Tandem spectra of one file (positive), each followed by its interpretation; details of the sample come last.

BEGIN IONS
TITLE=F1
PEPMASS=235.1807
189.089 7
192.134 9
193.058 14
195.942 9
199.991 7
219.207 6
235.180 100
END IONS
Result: Ion formula probably C14H23N2O+. A better scan would help confirm this. It comes off at 424 s.

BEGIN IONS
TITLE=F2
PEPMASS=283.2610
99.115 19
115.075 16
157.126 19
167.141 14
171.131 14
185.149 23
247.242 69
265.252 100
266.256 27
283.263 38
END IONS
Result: Ion formula probably C18H35O2+. It comes off at 458 s.
Assigned peaks: 283.263: C18H35O2+ (precursor); 265.252: C18H33O+ (loss of H2O); 247.242: C18H31+ (loss of 2 H2O); 115.075: C6H11O2+

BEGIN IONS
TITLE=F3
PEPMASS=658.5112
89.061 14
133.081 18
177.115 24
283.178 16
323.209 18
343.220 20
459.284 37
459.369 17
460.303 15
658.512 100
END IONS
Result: Ion formula probably C33H72NO11+. A better scan would help confirm this. It comes off at 406 s.

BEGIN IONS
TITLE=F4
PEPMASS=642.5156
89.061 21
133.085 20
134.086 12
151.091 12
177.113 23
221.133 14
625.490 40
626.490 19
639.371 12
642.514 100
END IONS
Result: Ion formula probably C33H72NO10+. It comes off at 449 s.

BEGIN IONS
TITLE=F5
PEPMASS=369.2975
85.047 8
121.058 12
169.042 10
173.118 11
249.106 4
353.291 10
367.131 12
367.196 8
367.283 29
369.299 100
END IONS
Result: Ion formula probably C22H41O4+. A better scan would help confirm this. It comes off at 439 s.

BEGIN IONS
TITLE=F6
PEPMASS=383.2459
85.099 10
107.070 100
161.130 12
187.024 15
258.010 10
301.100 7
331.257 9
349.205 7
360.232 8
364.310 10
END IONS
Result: Likely 2-(2-tetradecoxyethoxy)ethyl hydrogen sulfate, CCCCCCCCCCCCCCOCCOCCOS(=O)(=O)O or a close isomer (C18H38O6S, [M+H]+). A better scan would help confirm this. It comes off at 397 s.
Assigned peaks: 349.205: C17H33O5S+ (loss of CH6O); 107.070: C4H11O3+
Possible structures for C18H38O6S [M+H]+ (probability): 2-(2-tetradecoxyethoxy)ethyl hydrogen sulfate, CCCCCCCCCCCCCCOCCOCCOS(=O)(=O)O, p=70%; not listed, p=30%

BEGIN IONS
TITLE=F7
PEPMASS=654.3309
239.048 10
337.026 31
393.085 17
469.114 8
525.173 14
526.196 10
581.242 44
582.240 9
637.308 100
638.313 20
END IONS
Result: Ion formula probably C33H54NO8P2+. This spectrum alone may not be enough to confirm it. It comes off at 444 s.
Assigned peaks: 637.308: C33H51O8P2+ (loss of NH3); 582.240: C28H42NO8P2+ (loss of C5H12); 581.242: C29H43O8P2+ (loss of C4H11N); 469.114: C21H27O8P2+; 393.085: C15H23O8P2+
Possible structures for C33H50O8P2 [M+NH4]+ (probability): CC(C)(C)c1ccc(OP2(=O)OCC3(CO2)COP(=O)(Oc2ccc(C(C)(C)C)cc2C(C)(C)C)OC3)c(C(C)(C)C)c1, p=30%; not listed, p=70%

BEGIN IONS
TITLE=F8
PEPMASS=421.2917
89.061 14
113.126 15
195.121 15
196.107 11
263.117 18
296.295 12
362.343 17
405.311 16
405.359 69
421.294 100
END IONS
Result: Ion formula probably C23H42NaO5+. This ion alone may not settle the call. It comes off at 456 s.

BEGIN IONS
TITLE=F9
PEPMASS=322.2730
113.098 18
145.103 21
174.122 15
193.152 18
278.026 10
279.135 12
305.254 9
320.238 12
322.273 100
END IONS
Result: Ion formula probably C20H36NO2+. It comes off at 406 s.

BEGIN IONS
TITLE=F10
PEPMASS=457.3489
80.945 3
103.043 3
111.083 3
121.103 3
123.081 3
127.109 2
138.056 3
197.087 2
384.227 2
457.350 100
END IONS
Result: Ion formula C24H50NaO6+; adduct and structure open. This ion alone may not settle the call. It comes off at 436 s.

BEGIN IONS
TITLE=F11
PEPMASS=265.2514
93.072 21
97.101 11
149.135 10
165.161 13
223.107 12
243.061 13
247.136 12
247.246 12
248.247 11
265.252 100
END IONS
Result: Ion formula C18H33O+; adduct and structure open. A better scan would help confirm this. It comes off at 459 s.

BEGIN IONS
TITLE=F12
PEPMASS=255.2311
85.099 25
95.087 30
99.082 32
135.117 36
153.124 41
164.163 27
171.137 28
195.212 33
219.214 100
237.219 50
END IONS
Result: Mass differences fit H2O to 237.219. Fragments with one fitting formula: 95.087 C7H11+. No formula scored well. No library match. It comes off at 425 s.

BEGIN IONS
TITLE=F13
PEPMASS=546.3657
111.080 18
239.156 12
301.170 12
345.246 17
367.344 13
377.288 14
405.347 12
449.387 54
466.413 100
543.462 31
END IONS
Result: Ion formula probably C25H56NO9S+. A better scan would help confirm this. It comes off at 434 s.

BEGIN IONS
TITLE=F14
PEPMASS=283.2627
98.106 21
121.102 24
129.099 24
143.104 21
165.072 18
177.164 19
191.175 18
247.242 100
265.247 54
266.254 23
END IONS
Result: C18H35O2+; most likely C18H34O2 as [M+H]+. No structure assigned. Some main peaks are unassigned, so the spectrum may be mixed. It comes off at 385 s.

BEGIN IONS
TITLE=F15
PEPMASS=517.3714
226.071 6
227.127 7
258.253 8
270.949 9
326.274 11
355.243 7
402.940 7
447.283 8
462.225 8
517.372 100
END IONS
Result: Ion formula probably C26H54NaO8+. This ion alone may not settle the call. It comes off at 397 s.

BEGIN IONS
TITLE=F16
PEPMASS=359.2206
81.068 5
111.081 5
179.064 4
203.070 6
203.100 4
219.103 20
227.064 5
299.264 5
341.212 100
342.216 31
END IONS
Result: C22H31O4+; most likely C22H30O4 as [M+H]+. No structure assigned. A better scan would help confirm this. It comes off at 442 s.
Assigned peaks: 341.212: C22H29O3+ (loss of H2O); 203.070: C12H11O3+; 111.081: C7H11O+
Possible structures for C22H30O4 [M+H]+ (probability): Cannabidiolic acid, C=C(C)C1CCC(C)=CC1c1c(O)cc(CCCCC)c(C(=O)O)c1O, p=19%; delta(9)-Tetrahydrocannabinolic acid, CCCCCc1cc2c(c(O)c1C(=O)O)C1C=C(C)CCC1C(C)(C)O2, p=3%; not listed, p=78%

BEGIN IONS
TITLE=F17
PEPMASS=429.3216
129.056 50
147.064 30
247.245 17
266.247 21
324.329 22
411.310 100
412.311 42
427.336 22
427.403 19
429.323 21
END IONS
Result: Mass differences fit H2O to 411.310. No formula scored well. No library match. It comes off at 416 s.

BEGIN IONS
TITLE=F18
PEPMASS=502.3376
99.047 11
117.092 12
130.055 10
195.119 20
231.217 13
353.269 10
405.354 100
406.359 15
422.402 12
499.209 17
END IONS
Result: [M+NH4]+ of C23H48O8S; a weak lead is CCCCCCCCCCCCCCCOCCOCCOCCOCCOS(=O)(=O)O or something close to it. A better scan would help confirm this. It comes off at 431 s.
Assigned peaks: 405.354: C23H49O5+ (loss of H3NO3S); 353.269: C21H37O4+; 195.119: C12H19S+; 117.092: C6H13O2+
Possible structures for C23H48O8S [M+NH4]+ (probability): CCCCCCCCCCCCCCCOCCOCCOCCOCCOS(=O)(=O)O, p=55%; not listed, p=45%

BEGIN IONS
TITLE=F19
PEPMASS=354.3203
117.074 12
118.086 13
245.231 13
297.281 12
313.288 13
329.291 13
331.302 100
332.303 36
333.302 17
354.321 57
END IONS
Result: Fragments with one fitting formula: 118.086 C5H12NO2+. No formula scored well. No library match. It comes off at 413 s.

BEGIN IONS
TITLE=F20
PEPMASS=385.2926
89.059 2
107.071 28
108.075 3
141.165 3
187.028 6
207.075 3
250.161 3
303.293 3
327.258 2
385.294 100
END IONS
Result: Likely 3,6,9,12-Tetraoxatetracosan-1-ol, CCCCCCCCCCCCOCCOCCOCCOCCO or a close isomer (C20H42O5, [M+Na]+). Class: Organooxygen compounds. This ion alone may not settle the call. It comes off at 398 s.
Assigned peaks: 385.294: C20H42NaO5+ (precursor); 107.071: C4H11O3+

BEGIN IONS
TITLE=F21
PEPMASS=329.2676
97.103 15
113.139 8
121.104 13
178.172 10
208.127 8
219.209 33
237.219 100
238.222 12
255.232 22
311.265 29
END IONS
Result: Tentatively the lipid MG 16:1 (C19H36O4, [M+H]+). It comes off at 404 s.
Assigned peaks: 255.232: C16H31O2+ (loss of C3H6O2); 237.219: C16H29O+ (loss of C3H8O3); 219.209: C16H27+

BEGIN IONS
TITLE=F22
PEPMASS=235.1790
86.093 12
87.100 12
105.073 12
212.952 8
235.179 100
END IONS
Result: Ion formula probably C14H23N2O+. It comes off at 447 s.

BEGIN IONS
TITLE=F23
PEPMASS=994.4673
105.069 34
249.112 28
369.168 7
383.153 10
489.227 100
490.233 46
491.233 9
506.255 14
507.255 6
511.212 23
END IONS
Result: Ion formula probably C60H68NO12+. This ion alone may not settle the call. It comes off at 414 s.
Assigned peaks: 511.212: C32H31O6+; 506.255: C30H36NO6+; 489.227: C30H33O6+; 383.153: C15H27O11+; 369.168: C22H25O5+; 249.112: C14H17O4+; 105.069: C8H9+

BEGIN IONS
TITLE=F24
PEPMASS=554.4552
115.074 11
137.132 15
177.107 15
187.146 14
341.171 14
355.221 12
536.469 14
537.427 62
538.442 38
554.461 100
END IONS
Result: Mass differences fit NH3 to 537.427. Fragments with one fitting formula: 137.132 C10H17+. No formula scored well. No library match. It comes off at 451 s.

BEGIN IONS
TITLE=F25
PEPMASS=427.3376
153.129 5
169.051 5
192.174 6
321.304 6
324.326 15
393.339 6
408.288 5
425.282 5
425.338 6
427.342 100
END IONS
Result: Ion formula probably C23H48NaO5+. This ion alone may not settle the call. It comes off at 454 s.

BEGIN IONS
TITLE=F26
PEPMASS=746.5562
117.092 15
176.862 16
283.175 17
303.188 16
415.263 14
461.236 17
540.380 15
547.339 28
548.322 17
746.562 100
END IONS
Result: Ion formula probably C37H80NO13+. A better scan would help confirm this. It comes off at 405 s.

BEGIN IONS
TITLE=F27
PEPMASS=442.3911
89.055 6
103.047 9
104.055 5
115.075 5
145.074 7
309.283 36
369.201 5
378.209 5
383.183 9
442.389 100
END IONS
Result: Ion formula C26H52NO4+; adduct and structure open. A better scan would help confirm this. It comes off at 387 s.

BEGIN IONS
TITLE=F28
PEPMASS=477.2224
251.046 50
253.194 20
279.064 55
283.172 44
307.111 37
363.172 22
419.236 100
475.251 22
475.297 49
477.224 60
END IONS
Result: No formula scored well. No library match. It comes off at 429 s.

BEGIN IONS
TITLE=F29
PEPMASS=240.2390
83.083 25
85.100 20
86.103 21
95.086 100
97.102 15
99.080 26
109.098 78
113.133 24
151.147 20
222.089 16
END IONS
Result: No formula scored well. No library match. It comes off at 453 s.

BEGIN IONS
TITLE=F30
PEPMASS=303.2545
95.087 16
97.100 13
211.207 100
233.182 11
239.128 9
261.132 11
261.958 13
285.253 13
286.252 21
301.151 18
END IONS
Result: Tentatively the lipid MG 14:0 (C17H34O4, [M+H]+). A better scan would help confirm this. It comes off at 391 s.
Assigned peaks: 211.207: C14H27O+ (loss of C3H8O3); 97.100: C7H13+

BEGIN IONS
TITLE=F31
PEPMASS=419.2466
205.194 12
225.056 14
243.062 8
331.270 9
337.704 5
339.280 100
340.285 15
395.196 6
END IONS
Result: Ion formula probably C19H40NaO6S+. A better scan would help confirm this. Some main peaks are unassigned, so the spectrum may be mixed. It comes off at 422 s.

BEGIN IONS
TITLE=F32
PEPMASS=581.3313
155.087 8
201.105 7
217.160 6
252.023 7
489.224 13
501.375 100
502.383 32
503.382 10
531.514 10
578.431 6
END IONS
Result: C26H54NaO10S+; most likely C26H54O10S as [M+Na]+. No structure assigned. Class: Organic sulfuric acids and derivatives. A better scan would help confirm this. It comes off at 414 s.
Assigned peaks: 501.375: C26H54NaO7+ (loss of SO3); 217.160: C12H25OS+
Possible structures for C26H54O10S [M+Na]+ (probability): CCCCCCCCCCCCCCOCCOCCOCCOCCOCCOCCOS(=O)(=O)O, p=38%; not listed, p=62%

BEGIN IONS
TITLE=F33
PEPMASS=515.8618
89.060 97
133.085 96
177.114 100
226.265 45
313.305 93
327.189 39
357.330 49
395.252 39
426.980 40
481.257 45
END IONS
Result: Fragments with one fitting formula: 89.060 C4H9O2+. Possible markers: 89.060 (polyethylene glycol unit). No formula scored well. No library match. It comes off at 456 s.

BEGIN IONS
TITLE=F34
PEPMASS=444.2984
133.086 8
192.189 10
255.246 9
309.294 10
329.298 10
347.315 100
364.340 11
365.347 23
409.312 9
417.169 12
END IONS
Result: [M+NH4]+ of C20H42O7S; a weak lead is 2-[2-(2-tetradecoxyethoxy)ethoxy]ethyl hydrogen sulfate, CCCCCCCCCCCCCCOCCOCCOCCOS(=O)(=O)O or something close to it. It comes off at 403 s.
Assigned peaks: 347.315: C20H43O4+ (loss of H3NO3S); 133.086: C6H13O3+
Possible structures for C20H42O7S [M+NH4]+ (probability): 2-[2-(2-tetradecoxyethoxy)ethoxy]ethyl hydrogen sulfate, CCCCCCCCCCCCCCOCCOCCOCCOS(=O)(=O)O, p=61%; not listed, p=39%

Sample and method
Species: Homo sapiens
Instrument: maXis
Preparation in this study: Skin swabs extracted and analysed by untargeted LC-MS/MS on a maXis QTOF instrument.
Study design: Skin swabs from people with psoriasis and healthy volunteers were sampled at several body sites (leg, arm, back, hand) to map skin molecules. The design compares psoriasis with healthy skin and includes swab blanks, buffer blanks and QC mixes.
Clinical group: psoriasis
Material: skin swab
Project: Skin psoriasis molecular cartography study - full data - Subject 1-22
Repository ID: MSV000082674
